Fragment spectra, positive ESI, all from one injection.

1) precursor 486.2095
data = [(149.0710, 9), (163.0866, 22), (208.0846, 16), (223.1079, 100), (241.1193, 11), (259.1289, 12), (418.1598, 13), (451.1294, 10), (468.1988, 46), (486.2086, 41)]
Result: Best ion formula, uncertain: C21H32N3O10+. Estimated probability 0.59. Eluted at 0.8 min.
Peak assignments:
  149.0710 C8H9N2O+
  163.0866 C9H11N2O+
  208.0846 C10H12N2O3+•
  223.1079 C11H15N2O3+
  241.1193 C11H17N2O4+
  259.1289 C11H19N2O5+
  418.1598 C20H24N3O7+ (loss of CH8O3)
  468.1988 C21H30N3O9+ (loss of H2O)
  486.2086 C21H32N3O10+ precursor

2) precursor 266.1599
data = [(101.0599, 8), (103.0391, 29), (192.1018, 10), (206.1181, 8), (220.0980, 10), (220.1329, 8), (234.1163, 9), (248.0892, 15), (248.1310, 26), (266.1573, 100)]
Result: Best ion formula, uncertain: C11H24NO6+. This spectrum alone may not be enough to confirm it. Eluted at 0.8 min.

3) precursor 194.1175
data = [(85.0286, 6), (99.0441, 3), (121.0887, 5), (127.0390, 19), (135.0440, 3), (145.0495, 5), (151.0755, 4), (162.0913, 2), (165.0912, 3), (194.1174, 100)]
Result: Mass differences fit CH4O to 162.0913, C3H9N to 135.0440. Low-mass fragments fit 165.0912 C10H13O2+, 151.0755 C9H11O2+, 99.0441 C5H7O2+, 85.0286 C4H5O2+. Eluted at 1.0 min.

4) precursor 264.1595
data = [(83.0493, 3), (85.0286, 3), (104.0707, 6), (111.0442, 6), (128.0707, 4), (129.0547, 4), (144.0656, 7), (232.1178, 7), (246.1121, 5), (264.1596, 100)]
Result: The ion is C15H22NO3+. Estimated probability 1.00. Eluted at 1.1 min.
Peak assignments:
  83.0493 C5H7O+
  85.0286 C4H5O2+
  104.0707 C4H10NO2+
  111.0442 C6H7O2+
  128.0707 C6H10NO2+
  129.0547 C6H9O3+
  144.0656 C6H10NO3+
  264.1596 C15H22NO3+ precursor

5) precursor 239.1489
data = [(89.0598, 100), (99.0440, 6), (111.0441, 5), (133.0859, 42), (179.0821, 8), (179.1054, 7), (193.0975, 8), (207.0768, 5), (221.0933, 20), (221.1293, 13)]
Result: Low-mass fragments fit 133.0859 C6H13O3+, 89.0598 C4H9O2+. Tentative formulas, best first: C10H23O6+, score 0.35. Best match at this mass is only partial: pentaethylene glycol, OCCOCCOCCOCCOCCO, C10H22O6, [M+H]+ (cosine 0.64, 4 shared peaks). Eluted at 1.1 min.

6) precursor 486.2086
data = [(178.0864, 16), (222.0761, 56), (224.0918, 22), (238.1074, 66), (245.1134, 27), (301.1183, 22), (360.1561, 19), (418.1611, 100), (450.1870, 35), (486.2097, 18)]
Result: Mass differences fit 2 H2O to 450.1870. Eluted at 1.1 min.

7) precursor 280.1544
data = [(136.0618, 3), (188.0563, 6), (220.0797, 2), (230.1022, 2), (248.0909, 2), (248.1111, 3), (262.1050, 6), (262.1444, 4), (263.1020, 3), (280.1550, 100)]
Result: Best ion formula, uncertain: C15H22NO4+. Eluted at 1.2 min.

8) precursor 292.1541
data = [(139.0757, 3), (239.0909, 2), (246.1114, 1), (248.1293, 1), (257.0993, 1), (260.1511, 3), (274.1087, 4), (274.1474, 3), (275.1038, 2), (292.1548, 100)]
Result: Best ion formula, uncertain: C16H22NO4+. Estimated probability 0.78. Eluted at 1.2 min.
Peak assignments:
  139.0757 C8H11O2+
  292.1548 C16H22NO4+ precursor

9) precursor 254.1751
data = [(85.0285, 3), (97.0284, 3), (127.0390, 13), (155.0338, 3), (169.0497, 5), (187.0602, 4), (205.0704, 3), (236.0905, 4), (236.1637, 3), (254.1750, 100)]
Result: Mass differences fit H2O to 236.1637. Low-mass fragments fit 127.0390 C6H7O3+, 97.0284 C5H5O2+, 85.0285 C4H5O2+. Eluted at 1.2 min.

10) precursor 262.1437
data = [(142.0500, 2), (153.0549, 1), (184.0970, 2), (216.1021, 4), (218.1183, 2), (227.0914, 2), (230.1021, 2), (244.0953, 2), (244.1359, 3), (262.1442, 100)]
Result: Best ion formula, uncertain: C15H20NO3+. Estimated probability 0.90. Eluted at 1.3 min.
Peak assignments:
  142.0500 C6H8NO3+
  153.0549 C8H9O3+
  184.0970 C9H14NO3+ (loss of C6H6)
  216.1021 C13H14NO2+ (loss of C2H6O)
  218.1183 C13H16NO2+ (loss of C2H4O)
  262.1442 C15H20NO3+ precursor

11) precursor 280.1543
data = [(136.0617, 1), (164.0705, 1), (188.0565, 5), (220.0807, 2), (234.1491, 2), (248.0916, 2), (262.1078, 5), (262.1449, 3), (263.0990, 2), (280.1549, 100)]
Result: Best ion formula, uncertain: C15H22NO4+. Eluted at 1.3 min.

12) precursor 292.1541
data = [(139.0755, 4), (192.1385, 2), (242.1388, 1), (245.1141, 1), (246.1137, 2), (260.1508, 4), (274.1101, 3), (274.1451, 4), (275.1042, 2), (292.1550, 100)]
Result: Best ion formula, uncertain: C16H22NO4+. Estimated probability 0.81. Eluted at 1.3 min.
Peak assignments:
  139.0755 C8H11O2+
  192.1385 C12H18NO+
  242.1388 C12H20NO4+ (loss of C4H2)
  292.1550 C16H22NO4+ precursor

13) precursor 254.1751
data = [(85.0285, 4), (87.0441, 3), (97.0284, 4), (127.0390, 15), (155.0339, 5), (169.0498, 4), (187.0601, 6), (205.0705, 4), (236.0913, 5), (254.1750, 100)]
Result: Best ion formula, uncertain: C14H24NO3+. Estimated probability 0.65. Eluted at 1.3 min.
Peak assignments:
  85.0285 C4H5O2+
  87.0441 C4H7O2+
  97.0284 C5H5O2+
  127.0390 C6H7O3+
  254.1750 C14H24NO3+ precursor

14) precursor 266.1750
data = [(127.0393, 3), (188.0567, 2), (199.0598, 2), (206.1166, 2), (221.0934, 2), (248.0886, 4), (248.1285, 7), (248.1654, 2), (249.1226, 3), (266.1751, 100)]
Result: Best ion formula, uncertain: C15H24NO3+. Estimated probability 0.66. Eluted at 1.4 min.
Peak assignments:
  127.0393 C6H7O3+
  206.1166 C12H16NO2+ (loss of C3H8O)
  248.1654 C15H22NO2+ (loss of H2O)
  266.1751 C15H24NO3+ precursor

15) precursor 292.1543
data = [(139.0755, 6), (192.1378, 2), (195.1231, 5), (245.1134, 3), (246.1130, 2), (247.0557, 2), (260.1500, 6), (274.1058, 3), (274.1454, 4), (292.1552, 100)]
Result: Best ion formula, uncertain: C16H22NO4+. Estimated probability 0.82. Eluted at 1.4 min.
Peak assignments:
  139.0755 C8H11O2+
  192.1378 C12H18NO+
  246.1130 C14H16NO3+ (loss of C2H6O)
  292.1552 C16H22NO4+ precursor

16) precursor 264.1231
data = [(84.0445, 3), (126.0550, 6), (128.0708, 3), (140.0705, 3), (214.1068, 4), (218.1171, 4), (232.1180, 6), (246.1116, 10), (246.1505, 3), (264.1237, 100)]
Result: Best ion formula, uncertain: C14H18NO4+. Estimated probability 0.88. Eluted at 1.4 min.
Peak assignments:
  84.0445 C4H6NO+
  126.0550 C6H8NO2+
  128.0708 C6H10NO2+
  140.0705 C7H10NO2+
  214.1068 C10H16NO4+ (loss of C4H2)
  218.1171 C13H16NO2+ (loss of CH2O2)
  246.1116 C14H16NO3+ (loss of H2O)
  264.1237 C14H18NO4+ precursor

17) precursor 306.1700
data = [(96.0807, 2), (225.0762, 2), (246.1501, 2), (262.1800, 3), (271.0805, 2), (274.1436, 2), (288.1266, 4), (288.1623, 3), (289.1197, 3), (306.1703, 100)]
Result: Best ion formula, uncertain: C17H24NO4+. Estimated probability 0.57. Eluted at 1.4 min.
Peak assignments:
  96.0807 C6H10N+
  262.1800 C16H24NO2+ (loss of CO2)
  274.1436 C16H20NO3+ (loss of CH4O)
  306.1703 C17H24NO4+ precursor

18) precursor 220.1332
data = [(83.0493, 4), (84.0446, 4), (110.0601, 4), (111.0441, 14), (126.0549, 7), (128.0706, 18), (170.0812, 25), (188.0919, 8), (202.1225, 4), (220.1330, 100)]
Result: C13H18NO2+; most likely C13H17NO2 as [M+H]+. No structure assigned. Estimated probability 0.79. Eluted at 1.5 min.
Peak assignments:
  83.0493 C5H7O+
  84.0446 C4H6NO+
  110.0601 C6H8NO+
  111.0441 C6H7O2+
  126.0549 C6H8NO2+ (loss of C7H10)
  128.0706 C6H10NO2+ (loss of C7H8)
  202.1225 C13H16NO+ (loss of H2O)
  220.1330 C13H18NO2+ precursor

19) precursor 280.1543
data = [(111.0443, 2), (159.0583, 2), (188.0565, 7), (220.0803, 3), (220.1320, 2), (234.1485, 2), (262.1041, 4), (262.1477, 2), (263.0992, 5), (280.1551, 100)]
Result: The ion is C15H22NO4+. A better scan would help confirm this. Eluted at 1.5 min.

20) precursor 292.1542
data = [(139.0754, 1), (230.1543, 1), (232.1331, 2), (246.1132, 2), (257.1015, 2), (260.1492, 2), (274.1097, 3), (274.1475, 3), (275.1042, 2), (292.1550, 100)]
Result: C16H22NO4+; most likely C16H21NO4 as [M+H]+. No structure assigned. Estimated probability 0.71. Eluted at 1.5 min.
Peak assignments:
  139.0754 C8H11O2+
  230.1543 C15H20NO+ (loss of CH2O3)
  232.1331 C14H18NO2+ (loss of C2H4O2)
  246.1132 C14H16NO3+ (loss of C2H6O)
  292.1550 C16H22NO4+ precursor

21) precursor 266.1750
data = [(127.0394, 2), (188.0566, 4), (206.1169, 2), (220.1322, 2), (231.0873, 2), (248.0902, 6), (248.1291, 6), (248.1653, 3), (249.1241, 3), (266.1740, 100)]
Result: C15H24NO3+; most likely C15H23NO3 as [M+H]+. No structure assigned. Eluted at 1.5 min.

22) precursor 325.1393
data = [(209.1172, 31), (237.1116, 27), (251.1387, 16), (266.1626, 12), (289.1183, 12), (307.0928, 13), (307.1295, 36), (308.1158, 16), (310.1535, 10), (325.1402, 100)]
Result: C15H21N2O6+; most likely C15H20N2O6 as [M+H]+. No structure assigned. A better scan would help confirm this. Estimated probability 0.70. Eluted at 1.6 min.
Peak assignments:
  209.1172 C12H17O3+
  237.1116 C13H17O4+ (loss of C2H4N2O2)
  251.1387 C13H19N2O3+ (loss of C2H2O3)
  289.1183 C15H17N2O4+ (loss of 2 H2O)
  307.1295 C15H19N2O5+ (loss of H2O)
  325.1402 C15H21N2O6+ precursor

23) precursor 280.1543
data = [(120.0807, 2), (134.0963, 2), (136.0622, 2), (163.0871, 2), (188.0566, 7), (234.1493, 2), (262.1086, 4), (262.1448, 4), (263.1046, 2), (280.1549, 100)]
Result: The ion is C15H22NO4+. A better scan would help confirm this. Eluted at 1.6 min.

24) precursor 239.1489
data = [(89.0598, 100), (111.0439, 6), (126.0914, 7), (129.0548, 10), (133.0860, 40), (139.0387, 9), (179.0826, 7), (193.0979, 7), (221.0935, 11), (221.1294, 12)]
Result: Low-mass fragments fit 133.0860 C6H13O3+, 126.0914 C7H12NO+, 89.0598 C4H9O2+. Tentative formulas, best first: C10H23O6+, score 0.44. Eluted at 1.6 min.

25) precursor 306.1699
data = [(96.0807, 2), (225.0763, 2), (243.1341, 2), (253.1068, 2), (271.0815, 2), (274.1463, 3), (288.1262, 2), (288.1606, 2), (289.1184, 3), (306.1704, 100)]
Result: Best ion formula, uncertain: C17H24NO4+. Eluted at 1.6 min.

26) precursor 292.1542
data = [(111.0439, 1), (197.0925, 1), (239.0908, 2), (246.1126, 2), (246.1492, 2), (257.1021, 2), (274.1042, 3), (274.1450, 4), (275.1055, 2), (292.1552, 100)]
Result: C16H22NO4+; most likely C16H21NO4 as [M+H]+. No structure assigned. Estimated probability 0.74. Eluted at 1.6 min.
Peak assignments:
  111.0439 C6H7O2+
  246.1126 C14H16NO3+ (loss of C2H6O)
  246.1492 C15H20NO2+ (loss of CH2O2)
  292.1552 C16H22NO4+ precursor

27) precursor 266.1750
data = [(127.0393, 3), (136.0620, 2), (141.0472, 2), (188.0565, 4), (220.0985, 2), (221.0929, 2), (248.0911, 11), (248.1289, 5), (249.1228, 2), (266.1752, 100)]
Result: Best ion formula, uncertain: C15H24NO3+. Eluted at 1.6 min.

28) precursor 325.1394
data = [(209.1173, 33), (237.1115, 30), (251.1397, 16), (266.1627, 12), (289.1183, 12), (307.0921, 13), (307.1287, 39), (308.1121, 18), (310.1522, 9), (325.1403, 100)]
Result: C15H21N2O6+; most likely C15H20N2O6 as [M+H]+. No structure assigned. A better scan would help confirm this. Estimated probability 0.71. Eluted at 1.7 min.
Peak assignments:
  209.1173 C12H17O3+
  237.1115 C13H17O4+ (loss of C2H4N2O2)
  251.1397 C13H19N2O3+ (loss of C2H2O3)
  289.1183 C15H17N2O4+ (loss of 2 H2O)
  307.1287 C15H19N2O5+ (loss of H2O)
  308.1121 C15H18NO6+ (loss of NH3)
  325.1403 C15H21N2O6+ precursor

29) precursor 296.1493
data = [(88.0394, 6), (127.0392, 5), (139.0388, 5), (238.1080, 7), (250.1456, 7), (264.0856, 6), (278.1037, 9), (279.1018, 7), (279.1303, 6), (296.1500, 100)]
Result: C15H22NO5+; most likely C15H21NO5 as [M+H]+. No structure assigned. Estimated probability 0.93. Eluted at 1.7 min.
Peak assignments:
  88.0394 C3H6NO2+
  127.0392 C6H7O3+
  139.0388 C7H7O3+
  238.1080 C12H16NO4+ (loss of C3H6O)
  296.1500 C15H22NO5+ precursor

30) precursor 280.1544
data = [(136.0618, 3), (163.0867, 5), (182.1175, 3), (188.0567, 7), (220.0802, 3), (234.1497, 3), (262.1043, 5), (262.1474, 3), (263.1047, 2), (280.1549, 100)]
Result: The ion is C15H22NO4+. A better scan would help confirm this. Eluted at 1.7 min.

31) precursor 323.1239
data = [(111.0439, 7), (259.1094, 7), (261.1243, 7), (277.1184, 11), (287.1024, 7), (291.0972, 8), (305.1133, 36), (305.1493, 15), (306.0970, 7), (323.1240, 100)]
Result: Best ion formula, uncertain: C15H19N2O6+. A better scan would help confirm this. Estimated probability 0.74. Eluted at 1.7 min.
Peak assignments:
  111.0439 C6H7O2+
  261.1243 C14H17N2O3+ (loss of CH2O3)
  277.1184 C14H17N2O4+ (loss of CH2O2)
  287.1024 C15H15N2O4+ (loss of 2 H2O)
  291.0972 C14H15N2O5+ (loss of CH4O)
  305.1133 C15H17N2O5+ (loss of H2O)
  306.0970 C15H16NO6+ (loss of NH3)
  323.1240 C15H19N2O6+ precursor

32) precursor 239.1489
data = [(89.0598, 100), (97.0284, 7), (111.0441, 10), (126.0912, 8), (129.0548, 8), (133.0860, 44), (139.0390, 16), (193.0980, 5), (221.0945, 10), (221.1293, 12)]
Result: Low-mass fragments fit 133.0860 C6H13O3+, 126.0912 C7H12NO+, 89.0598 C4H9O2+. Tentative formulas, best first: C10H23O6+, score 0.49. Eluted at 1.7 min.

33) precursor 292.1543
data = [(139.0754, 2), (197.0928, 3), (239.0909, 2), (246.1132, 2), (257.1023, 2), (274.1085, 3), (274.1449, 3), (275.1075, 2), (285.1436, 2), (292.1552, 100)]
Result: Best ion formula, uncertain: C16H22NO4+. Eluted at 1.7 min.

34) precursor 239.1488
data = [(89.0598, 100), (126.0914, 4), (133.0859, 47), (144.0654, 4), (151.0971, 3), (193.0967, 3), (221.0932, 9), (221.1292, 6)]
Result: [M+H]+ of C10H22O6, probably pentaethylene glycol, OCCOCCOCCOCCOCCO. Class: Organooxygen compounds. Estimated probability 0.77. Eluted at 1.8 min.
Structure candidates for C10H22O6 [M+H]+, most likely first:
  77% pentaethylene glycol, OCCOCCOCCOCCOCCO
  23% not listed
Peak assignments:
  89.0598 C4H9O2+ from *CCOCCO
  133.0859 C6H13O3+ from *CCOCCOCCO

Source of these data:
Source given for the study: Ocean Environmental Samples
Acquired on: Q Exactive
Method: Q Exactive LC-MS
Project: 220420 PlumesBlooms EnvMetabOrbi
Repository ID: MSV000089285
